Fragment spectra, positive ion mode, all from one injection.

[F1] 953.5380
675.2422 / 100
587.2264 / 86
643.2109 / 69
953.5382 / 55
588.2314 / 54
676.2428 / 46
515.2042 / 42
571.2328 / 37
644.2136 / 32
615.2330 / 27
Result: Ion formula probably C56H74N4NaO8+. This ion alone may not settle the call. Confidence 0.61. Eluted at 6.4 min.
Fragment ions: 615.2330 = C37H36NaO7+; 953.5382 = C56H74N4NaO8+ precursor

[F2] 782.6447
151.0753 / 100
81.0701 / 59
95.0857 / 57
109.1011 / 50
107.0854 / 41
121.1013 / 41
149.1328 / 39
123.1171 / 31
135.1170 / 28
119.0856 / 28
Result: Ion formula probably C53H84NO3+. Confidence 0.61. Eluted at 6.4 min.
Fragment ions: 81.0701 = C6H9+; 95.0857 = C7H11+; 107.0854 = C8H11+; 109.1011 = C8H13+; 119.0856 = C9H11+; 121.1013 = C9H13+; 123.1171 = C9H15+; 135.1170 = C10H15+; 149.1328 = C11H17+; 151.0753 = C9H11O2+
Structure candidates for C53H80O3 [M+NH4]+, most likely first: CC(C)=CCCC(C)=CCCC(C)=CCCC(C)=CCCC(C)=CCCC(C)=CCCC(C)=CCCC(C)=CC(O)CC(C)=CCC1=CC(=O)C(C)=C(C)C1=O, p=0.14; something else, p=0.86

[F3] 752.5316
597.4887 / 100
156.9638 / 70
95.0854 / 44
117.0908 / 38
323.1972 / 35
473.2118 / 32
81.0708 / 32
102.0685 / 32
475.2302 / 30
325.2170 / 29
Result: By mass alone: 95.0854 C7H11+, 81.0708 C6H9+. Eluted at 6.4 min.

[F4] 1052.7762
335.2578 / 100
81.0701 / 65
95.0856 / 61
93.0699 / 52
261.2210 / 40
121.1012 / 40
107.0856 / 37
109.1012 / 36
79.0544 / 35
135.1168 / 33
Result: By mass alone: 135.1168 C10H15+, 121.1012 C9H13+, 109.1012 C8H13+, 107.0856 C8H11+, 95.0856 C7H11+, 93.0699 C7H9+, 81.0701 C6H9+, 79.0544 C6H7+. Eluted at 6.5 min.

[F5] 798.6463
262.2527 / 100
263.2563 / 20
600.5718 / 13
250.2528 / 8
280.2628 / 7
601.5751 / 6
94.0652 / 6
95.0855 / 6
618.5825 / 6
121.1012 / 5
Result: Tentatively the lipid HexCer 40:2;O3 (C46H87NO9, [M+H]+). Confidence 0.51. Eluted at 6.5 min.
Fragment ions: 94.0652 = C6H8N+; 95.0855 = C7H11+; 121.1012 = C9H13+; 250.2528 = C17H32N+; 262.2527 = C18H32N+; 280.2628 = C18H34NO+; 600.5718 = C40H74NO2+; 618.5825 = C40H76NO3+

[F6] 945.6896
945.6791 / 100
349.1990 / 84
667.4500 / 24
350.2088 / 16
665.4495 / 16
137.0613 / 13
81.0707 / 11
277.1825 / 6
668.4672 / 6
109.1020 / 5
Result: By mass alone: 109.1020 C8H13+, 81.0707 C6H9+. Eluted at 6.5 min.

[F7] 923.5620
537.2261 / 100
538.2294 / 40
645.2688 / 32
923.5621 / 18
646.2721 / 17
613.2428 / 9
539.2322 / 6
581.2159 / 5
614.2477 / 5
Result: Ion formula probably C56H76N4NaO6+. This ion alone may not settle the call. Confidence 0.68. Eluted at 6.5 min.
Fragment ions: 581.2159 = C34H30N4NaO4+; 613.2428 = C35H34N4NaO5+; 923.5621 = C56H76N4NaO6+ precursor

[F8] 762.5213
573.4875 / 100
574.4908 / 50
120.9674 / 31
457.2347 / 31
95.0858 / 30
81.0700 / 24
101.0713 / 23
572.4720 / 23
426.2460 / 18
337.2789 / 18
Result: By mass alone: 101.0713 C4H9N2O+, 95.0858 C7H11+, 81.0700 C6H9+. Eluted at 6.5 min.

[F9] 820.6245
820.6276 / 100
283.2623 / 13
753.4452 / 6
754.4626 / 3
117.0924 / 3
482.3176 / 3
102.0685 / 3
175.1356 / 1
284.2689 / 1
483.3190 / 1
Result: Ion formula probably C48H87NO7P+. A better scan would help confirm this. Confidence 0.75. Eluted at 6.4 min.
Fragment ions: 175.1356 = C12H17N+•; 283.2623 = C18H35O2+; 482.3176 = C27H47O5P+•; 820.6276 = C48H87NO7P+ precursor

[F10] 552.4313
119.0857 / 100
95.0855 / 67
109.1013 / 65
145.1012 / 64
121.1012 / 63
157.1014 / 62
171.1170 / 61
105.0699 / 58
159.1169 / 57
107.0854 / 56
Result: By mass alone: 171.1170 C13H15+, 159.1169 C12H15+, 157.1014 C12H13+, 145.1012 C11H13+, 121.1012 C9H13+, 119.0857 C9H11+, 109.1013 C8H13+, 107.0854 C8H11+, 105.0699 C8H9+, 95.0855 C7H11+. Eluted at 6.5 min.

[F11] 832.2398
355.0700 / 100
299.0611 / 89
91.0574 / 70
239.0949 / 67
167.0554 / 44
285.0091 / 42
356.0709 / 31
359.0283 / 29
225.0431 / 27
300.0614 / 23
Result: Reads as siloxane background ion. Confidence 0.95. Eluted at 6.4 min.

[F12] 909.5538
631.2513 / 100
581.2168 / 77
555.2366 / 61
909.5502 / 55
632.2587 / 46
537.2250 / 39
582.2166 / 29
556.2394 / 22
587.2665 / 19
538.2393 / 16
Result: Ion formula probably C55H74N4NaO6+. This ion alone may not settle the call. Confidence 0.73. Eluted at 6.4 min.
Fragment ions: 538.2393 = C37H32NO3+; 581.2168 = C34H30N4NaO4+; 631.2513 = C35H36N4NaO6+; 632.2587 = C35H37N4NaO6+•; 909.5502 = C55H74N4NaO6+ precursor

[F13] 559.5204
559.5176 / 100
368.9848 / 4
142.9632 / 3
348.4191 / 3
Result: Ion formula probably C36H67N2O2+. A better scan would help confirm this. Eluted at 6.5 min.

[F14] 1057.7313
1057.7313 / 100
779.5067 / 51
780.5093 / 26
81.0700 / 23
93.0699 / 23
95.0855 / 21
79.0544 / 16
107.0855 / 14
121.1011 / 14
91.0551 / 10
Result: By mass alone: 121.1011 C9H13+, 107.0855 C8H11+, 95.0855 C7H11+, 93.0699 C7H9+, 91.0551 C7H7+, 81.0700 C6H9+, 79.0544 C6H7+. Possible markers: 91.0551 (benzyl or tropylium). Eluted at 6.5 min.

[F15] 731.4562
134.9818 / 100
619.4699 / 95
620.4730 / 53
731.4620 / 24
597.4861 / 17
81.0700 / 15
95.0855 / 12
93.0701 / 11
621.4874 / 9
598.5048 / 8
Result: By mass alone: 95.0855 C7H11+, 93.0701 C7H9+, 81.0700 C6H9+. Eluted at 6.5 min.

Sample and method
Organism: Zea mays with Bacillus subtilis
Mass spectrometer: Q-Exactive
Preparation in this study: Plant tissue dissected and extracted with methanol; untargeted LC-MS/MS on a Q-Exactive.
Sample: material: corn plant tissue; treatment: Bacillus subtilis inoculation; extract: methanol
Study: Corn-Bacillus Interaction V
